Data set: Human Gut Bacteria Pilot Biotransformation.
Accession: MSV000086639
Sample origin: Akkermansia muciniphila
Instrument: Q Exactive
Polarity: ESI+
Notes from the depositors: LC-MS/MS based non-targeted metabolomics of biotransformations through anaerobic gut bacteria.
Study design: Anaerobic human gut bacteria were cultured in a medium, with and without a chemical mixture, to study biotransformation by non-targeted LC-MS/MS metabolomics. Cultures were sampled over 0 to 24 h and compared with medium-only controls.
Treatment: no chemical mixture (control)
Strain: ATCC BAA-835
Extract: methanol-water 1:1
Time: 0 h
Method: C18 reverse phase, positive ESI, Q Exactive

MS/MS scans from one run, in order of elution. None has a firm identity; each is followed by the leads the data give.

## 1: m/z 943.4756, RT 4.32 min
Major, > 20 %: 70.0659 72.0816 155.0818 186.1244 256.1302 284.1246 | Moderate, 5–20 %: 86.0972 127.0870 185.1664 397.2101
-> Best ion formula, uncertain: C40H67N10O16+.
Fragment ions: 284.1246 C12H18N3O5+ | 256.1302 C11H18N3O4+ | 186.1244 C8H16N3O2+ | 185.1664 C10H21N2O+ | 155.0818 C7H11N2O2+ | 127.0870 C6H11N2O+ | 86.0972 C5H12N+ | 72.0816 C4H10N+ | 70.0659 C4H8N+

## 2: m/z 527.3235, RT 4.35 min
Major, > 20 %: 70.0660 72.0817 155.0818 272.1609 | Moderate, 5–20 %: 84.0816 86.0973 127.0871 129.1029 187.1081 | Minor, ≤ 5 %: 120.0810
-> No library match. No confident formula. Fragments with one fitting formula: 155.0818 C7H11N2O2+, 129.1029 C6H13N2O+, 127.0871 C6H11N2O+, 86.0973 C5H12N+, 84.0816 C5H10N+. Often a marker: 86.0973 (leucine or isoleucine immonium); isomers are possible.

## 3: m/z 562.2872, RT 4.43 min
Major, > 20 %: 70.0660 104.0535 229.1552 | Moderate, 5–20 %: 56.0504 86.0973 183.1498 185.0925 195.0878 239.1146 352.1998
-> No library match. No confident formula. Fragments with one fitting formula: 86.0973 C5H12N+, 70.0660 C4H8N+. Often a marker: 70.0660 (proline immonium); isomers are possible.

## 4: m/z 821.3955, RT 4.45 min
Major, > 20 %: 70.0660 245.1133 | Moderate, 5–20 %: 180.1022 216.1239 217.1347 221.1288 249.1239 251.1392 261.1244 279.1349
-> Best ion formula, uncertain: C38H57N6O14+.
Fragment ions: 279.1349 C14H19N2O4+ | 261.1244 C14H17N2O3+ | 251.1392 C13H19N2O3+ | 249.1239 C13H17N2O3+ | 245.1133 C10H17N2O5+ | 221.1288 C12H17N2O2+ | 217.1347 C13H17N2O+ | 216.1239 C10H18NO4+ | 180.1022 C10H14NO2+ | 70.0660 C4H8N+

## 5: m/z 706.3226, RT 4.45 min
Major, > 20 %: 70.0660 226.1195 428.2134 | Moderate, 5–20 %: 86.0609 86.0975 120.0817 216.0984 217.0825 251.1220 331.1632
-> Best ion formula, uncertain: C32H48N7O9S+. This scan alone may not settle the call.
Fragment ions: 428.2134 C22H30N5O2S+ | 331.1632 C13H23N4O6+ | 251.1220 C13H19N2OS+ | 226.1195 C10H16N3O3+ | 217.0825 C8H13N2O5+ | 216.0984 C8H14N3O4+ | 120.0817 C8H10N+ | 86.0975 C5H12N+ | 86.0609 C4H8NO+ | 70.0660 C4H8N+
Chance of each structure for C32H47N7O9S [M+H]+: CSCCC(N)C(=O)NC(Cc1ccccc1)C(=O)N1CCCC1C(=O)N1CCCC1C(=O)NC(CCC(N)=O)C(=O)NC(CO)C(=O)O (in silico) (0.12) | none of these (0.88)

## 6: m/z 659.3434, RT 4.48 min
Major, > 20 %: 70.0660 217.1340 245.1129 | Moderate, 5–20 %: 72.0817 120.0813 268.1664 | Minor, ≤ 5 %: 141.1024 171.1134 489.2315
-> Likely CC(NC(=O)C(N)C(C)C)C(=O)N1CCCC1C(=O)NC(Cc1ccccc1)C(=O)N1CCCC1C(=O)NC(CCC(=O)O)C(=O)O or a close isomer (C32H46N6O9, [M+H]+).
Fragment ions: 268.1664 C13H22N3O3+ | 245.1129 C8H15N5O4+• | 217.1340 C13H17N2O+ | 171.1134 C8H15N2O2+ | 120.0813 C8H10N+ | 72.0817 C4H10N+ | 70.0660 C4H8N+
Chance of each structure for C32H46N6O9 [M+H]+: CC(NC(=O)C(N)C(C)C)C(=O)N1CCCC1C(=O)NC(Cc1ccccc1)C(=O)N1CCCC1C(=O)NC(CCC(=O)O)C(=O)O (0.74) | none of these (0.26)

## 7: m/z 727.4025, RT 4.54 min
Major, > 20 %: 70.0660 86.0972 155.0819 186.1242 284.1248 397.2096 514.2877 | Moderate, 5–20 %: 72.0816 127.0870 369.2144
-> Best ion formula, uncertain: C32H55N8O11+.
Fragment ions: 284.1248 C12H18N3O5+ | 186.1242 C8H16N3O2+ | 155.0819 C7H11N2O2+ | 127.0870 C6H11N2O+ | 86.0972 C5H12N+ | 72.0816 C4H10N+ | 70.0660 C4H8N+

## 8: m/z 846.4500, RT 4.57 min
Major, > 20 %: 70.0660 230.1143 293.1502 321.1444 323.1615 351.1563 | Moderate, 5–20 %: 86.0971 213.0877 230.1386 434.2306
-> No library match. No confident formula. Fragments with one fitting formula: 86.0971 C5H12N+, 70.0660 C4H8N+. Often a marker: 70.0660 (proline immonium); isomers are possible.
